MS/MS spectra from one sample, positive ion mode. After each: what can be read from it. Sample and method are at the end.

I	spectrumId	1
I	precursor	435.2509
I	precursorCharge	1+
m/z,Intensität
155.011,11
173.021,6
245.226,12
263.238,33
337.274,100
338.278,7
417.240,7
Ion formula C21H40O7P+; adduct and structure open. A better scan would help confirm this. Retention time: 324 s.

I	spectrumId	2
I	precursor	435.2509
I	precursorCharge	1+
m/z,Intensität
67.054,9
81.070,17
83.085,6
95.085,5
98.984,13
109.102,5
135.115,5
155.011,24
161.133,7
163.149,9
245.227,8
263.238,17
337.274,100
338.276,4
Ion formula C21H40O7P+; adduct and structure open. Retention time: 324 s.

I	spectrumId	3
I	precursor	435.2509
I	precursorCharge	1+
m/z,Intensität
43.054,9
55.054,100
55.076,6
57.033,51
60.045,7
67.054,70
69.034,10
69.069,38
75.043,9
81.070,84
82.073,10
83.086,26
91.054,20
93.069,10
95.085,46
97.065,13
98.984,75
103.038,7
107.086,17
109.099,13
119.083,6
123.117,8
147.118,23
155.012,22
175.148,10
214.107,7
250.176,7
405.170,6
Tentatively the lipid LPA 18:2 (C21H39O7P, [M+H]+). A better scan would help confirm this. Retention time: 324 s.
Assigned peaks: 175.148 C13H19+ | 123.117 C9H15+ | 107.086 C8H11+ | 103.038 C4H7O3+ | 98.984 H4O4P+ | 97.065 C6H9O+ | 95.085 C7H11+ | 93.069 C7H9+ | 91.054 C7H7+ | 83.086 C6H11+ | 81.070 C6H9+ | 69.069 C5H9+ | 69.034 C4H5O+ | 67.054 C5H7+ | 57.033 C3H5O+ | 55.054 C4H7+ | 43.054 C3H7+

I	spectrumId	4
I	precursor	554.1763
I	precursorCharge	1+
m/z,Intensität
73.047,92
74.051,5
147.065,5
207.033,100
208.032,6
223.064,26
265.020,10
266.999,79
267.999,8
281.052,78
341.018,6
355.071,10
Likely siloxane background ion. Retention time: 325 s.

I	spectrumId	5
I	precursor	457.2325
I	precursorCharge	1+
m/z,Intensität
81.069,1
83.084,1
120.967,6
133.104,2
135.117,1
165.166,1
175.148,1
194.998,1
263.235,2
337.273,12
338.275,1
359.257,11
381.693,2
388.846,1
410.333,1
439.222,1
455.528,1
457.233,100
Ion formula C21H39NaO7P+; adduct and structure open. This ion alone may not settle the call. Retention time: 325 s.

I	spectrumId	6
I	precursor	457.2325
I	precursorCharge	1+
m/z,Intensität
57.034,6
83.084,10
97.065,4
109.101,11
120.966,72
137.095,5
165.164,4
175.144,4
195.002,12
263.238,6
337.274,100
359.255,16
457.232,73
Ion formula probably C21H39NaO7P+. A better scan would help confirm this. Retention time: 325 s.

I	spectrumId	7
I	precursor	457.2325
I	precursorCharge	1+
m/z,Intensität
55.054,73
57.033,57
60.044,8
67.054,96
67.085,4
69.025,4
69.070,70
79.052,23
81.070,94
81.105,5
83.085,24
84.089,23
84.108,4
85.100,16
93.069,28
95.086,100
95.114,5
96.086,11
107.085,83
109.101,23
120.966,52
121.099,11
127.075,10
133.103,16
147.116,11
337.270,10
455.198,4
Tentatively the lipid LPA 18:2 (C21H39O7P, [M+Na]+). This ion alone may not settle the call. Retention time: 326 s.
Assigned peaks: 337.270 C19H38NaO3+ (C2HO4P lost) | 147.116 C11H15+ | 127.075 C7H11O2+ | 109.101 C8H13+ | 107.085 C8H11+ | 95.086 C7H11+ | 93.069 C7H9+ | 83.085 C6H11+ | 81.070 C6H9+ | 69.070 C5H9+ | 67.054 C5H7+ | 57.033 C3H5O+ | 55.054 C4H7+

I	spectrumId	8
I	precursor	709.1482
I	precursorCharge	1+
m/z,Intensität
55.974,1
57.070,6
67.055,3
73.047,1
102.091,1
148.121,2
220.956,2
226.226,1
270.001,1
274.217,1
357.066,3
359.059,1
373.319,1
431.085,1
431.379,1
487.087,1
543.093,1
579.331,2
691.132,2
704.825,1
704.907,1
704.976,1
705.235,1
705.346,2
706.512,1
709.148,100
Small ions: 102.091 C5H12NO+, 57.070 C4H9+. Retention time: 327 s.

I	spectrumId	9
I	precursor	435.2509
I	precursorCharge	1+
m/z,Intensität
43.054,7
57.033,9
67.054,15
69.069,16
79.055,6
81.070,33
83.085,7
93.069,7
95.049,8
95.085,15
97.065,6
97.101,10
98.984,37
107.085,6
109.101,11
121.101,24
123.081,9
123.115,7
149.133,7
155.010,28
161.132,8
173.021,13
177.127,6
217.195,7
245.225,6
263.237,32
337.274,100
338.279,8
Ion formula C21H40O7P+; adduct and structure open. Likely class: Glycerophospholipids. Retention time: 328 s.
Assigned peaks: 263.237 C18H31O+ (C3H9O6P lost) | 245.225 C18H29+ (C3H11O7P lost) | 217.195 C16H25+ | 177.127 C12H17O+ | 173.021 C3H10O6P+ | 161.132 C12H17+ | 155.010 C3H8O5P+ | 149.133 C11H17+ | 123.115 C9H15+ | 123.081 C8H11O+ | 121.101 C9H13+ | 109.101 C8H13+ | 107.085 C8H11+ | 98.984 H4O4P+ | 97.101 C7H13+ | 97.065 C6H9O+ | 95.085 C7H11+ | 95.049 C6H7O+ | 93.069 C7H9+ | 83.085 C6H11+ | 81.070 C6H9+ | 69.069 C5H9+ | 67.054 C5H7+ | 57.033 C3H5O+ | 43.054 C3H7+

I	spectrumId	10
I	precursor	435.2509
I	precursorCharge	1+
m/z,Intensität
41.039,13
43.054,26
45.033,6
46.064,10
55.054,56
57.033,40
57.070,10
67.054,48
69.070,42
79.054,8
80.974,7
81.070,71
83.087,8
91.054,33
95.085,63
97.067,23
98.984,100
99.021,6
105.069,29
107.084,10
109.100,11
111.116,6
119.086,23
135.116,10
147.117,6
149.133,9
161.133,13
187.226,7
Tentatively the lipid LPA 18:2 (C21H39O7P, [M+H]+). A better scan would help confirm this. Retention time: 328 s.
Assigned peaks: 147.117 C11H15+ | 135.116 C10H15+ | 111.116 C8H15+ | 109.100 C8H13+ | 107.084 C8H11+ | 105.069 C8H9+ | 98.984 H4O4P+ | 95.085 C7H11+ | 91.054 C7H7+ | 81.070 C6H9+ | 80.974 H2O3P+ | 79.054 C6H7+ | 69.070 C5H9+ | 67.054 C5H7+ | 57.070 C4H9+ | 57.033 C3H5O+ | 55.054 C4H7+ | 45.033 C2H5O+ | 43.054 C3H7+ | 41.039 C3H5+

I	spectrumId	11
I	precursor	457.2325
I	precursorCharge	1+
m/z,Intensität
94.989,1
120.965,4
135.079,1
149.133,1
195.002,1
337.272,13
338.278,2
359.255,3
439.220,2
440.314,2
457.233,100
Ion formula C21H39NaO7P+; adduct and structure open. Retention time: 328 s.

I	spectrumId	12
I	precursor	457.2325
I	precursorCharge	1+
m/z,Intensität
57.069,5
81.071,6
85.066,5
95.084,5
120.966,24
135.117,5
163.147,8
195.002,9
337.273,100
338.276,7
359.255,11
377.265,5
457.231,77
Ion formula C21H39NaO7P+; adduct and structure open. This ion alone may not settle the call. Retention time: 328 s.

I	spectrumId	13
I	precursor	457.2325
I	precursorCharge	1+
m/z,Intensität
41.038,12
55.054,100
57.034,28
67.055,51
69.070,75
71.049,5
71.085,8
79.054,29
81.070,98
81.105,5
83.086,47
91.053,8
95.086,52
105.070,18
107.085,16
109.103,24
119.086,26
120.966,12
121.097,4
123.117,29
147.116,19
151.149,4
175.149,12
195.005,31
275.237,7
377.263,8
Tentatively the lipid LPA 18:2 (C21H39O7P, [M+Na]+). This ion alone may not settle the call. Retention time: 328 s.
Assigned peaks: 147.116 C11H15+ | 123.117 C9H15+ | 107.085 C8H11+ | 105.070 C8H9+ | 95.086 C7H11+ | 91.053 C7H7+ | 83.086 C6H11+ | 81.070 C6H9+ | 79.054 C6H7+ | 71.085 C5H11+ | 71.049 C4H7O+ | 69.070 C5H9+ | 67.055 C5H7+ | 57.034 C3H5O+ | 55.054 C4H7+ | 41.038 C3H5+

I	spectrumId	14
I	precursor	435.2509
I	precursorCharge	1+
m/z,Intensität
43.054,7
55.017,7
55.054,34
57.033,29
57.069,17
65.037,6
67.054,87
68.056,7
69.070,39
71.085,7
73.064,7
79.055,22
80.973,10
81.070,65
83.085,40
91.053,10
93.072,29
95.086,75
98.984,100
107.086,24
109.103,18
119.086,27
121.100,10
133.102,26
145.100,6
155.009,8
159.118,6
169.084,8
Tentatively the lipid LPA 18:2 (C21H39O7P, [M+H]+). A better scan would help confirm this. Retention time: 330 s.
Assigned peaks: 155.009 C3H8O5P+ | 145.100 C11H13+ | 133.102 C10H13+ | 121.100 C9H13+ | 107.086 C8H11+ | 98.984 H4O4P+ | 95.086 C7H11+ | 91.053 C7H7+ | 83.085 C6H11+ | 81.070 C6H9+ | 80.973 H2O3P+ | 79.055 C6H7+ | 73.064 C4H9O+ | 71.085 C5H11+ | 69.070 C5H9+ | 67.054 C5H7+ | 65.037 C5H5+ | 57.069 C4H9+ | 57.033 C3H5O+ | 55.054 C4H7+ | 55.017 C3H3O+ | 43.054 C3H7+

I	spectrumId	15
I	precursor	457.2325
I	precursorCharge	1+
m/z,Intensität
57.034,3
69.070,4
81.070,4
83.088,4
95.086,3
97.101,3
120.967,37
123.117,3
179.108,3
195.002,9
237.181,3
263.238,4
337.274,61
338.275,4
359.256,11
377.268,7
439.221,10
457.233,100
Ion formula C21H39NaO7P+; adduct and structure open. A better scan would help confirm this. Retention time: 331 s.

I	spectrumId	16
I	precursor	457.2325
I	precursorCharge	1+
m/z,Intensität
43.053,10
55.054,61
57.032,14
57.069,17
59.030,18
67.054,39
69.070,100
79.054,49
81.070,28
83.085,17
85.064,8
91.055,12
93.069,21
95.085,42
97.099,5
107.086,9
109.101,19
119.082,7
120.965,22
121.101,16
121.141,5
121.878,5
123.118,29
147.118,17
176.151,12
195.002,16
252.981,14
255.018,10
Tentatively the lipid LPA 18:2 (C21H39O7P, [M+Na]+). A better scan would help confirm this. Retention time: 331 s.
Assigned peaks: 195.002 C3H9NaO6P+ | 121.101 C9H13+ | 109.101 C8H13+ | 107.086 C8H11+ | 95.085 C7H11+ | 93.069 C7H9+ | 91.055 C7H7+ | 85.064 C5H9O+ | 83.085 C6H11+ | 81.070 C6H9+ | 79.054 C6H7+ | 69.070 C5H9+ | 67.054 C5H7+ | 57.069 C4H9+ | 55.054 C4H7+ | 43.053 C3H7+

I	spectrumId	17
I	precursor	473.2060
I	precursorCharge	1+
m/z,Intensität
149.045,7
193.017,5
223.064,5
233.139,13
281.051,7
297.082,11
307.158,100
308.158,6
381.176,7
Probably LPA 18:2, C21H39O7P, as [M+K]+. This ion alone may not settle the call. Retention time: 332 s.

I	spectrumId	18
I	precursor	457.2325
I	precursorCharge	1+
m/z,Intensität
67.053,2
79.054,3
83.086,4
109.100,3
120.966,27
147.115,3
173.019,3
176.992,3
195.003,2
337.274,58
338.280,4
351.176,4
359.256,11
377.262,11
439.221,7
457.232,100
Ion formula C21H39NaO7P+; adduct and structure open. Retention time: 333 s.

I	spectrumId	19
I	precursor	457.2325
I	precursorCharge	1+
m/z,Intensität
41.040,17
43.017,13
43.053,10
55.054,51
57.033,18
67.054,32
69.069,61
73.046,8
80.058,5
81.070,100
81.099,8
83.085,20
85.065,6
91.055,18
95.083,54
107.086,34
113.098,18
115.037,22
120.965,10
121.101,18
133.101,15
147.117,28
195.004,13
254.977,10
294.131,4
Tentatively the lipid LPA 18:2 (C21H39O7P, [M+Na]+). This ion alone may not settle the call. Retention time: 333 s.
Assigned peaks: 147.117 C11H15+ | 133.101 C10H13+ | 121.101 C9H13+ | 115.037 C3H8NaO3+ | 107.086 C8H11+ | 91.055 C7H7+ | 85.065 C5H9O+ | 83.085 C6H11+ | 81.070 C6H9+ | 69.069 C5H9+ | 67.054 C5H7+ | 57.033 C3H5O+ | 55.054 C4H7+ | 43.053 C3H7+ | 43.017 C2H3O+

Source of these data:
Species: Thapsia garganica
Preparation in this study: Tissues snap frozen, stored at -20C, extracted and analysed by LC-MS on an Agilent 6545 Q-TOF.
Study: Thapsia Chemical Defense
Repository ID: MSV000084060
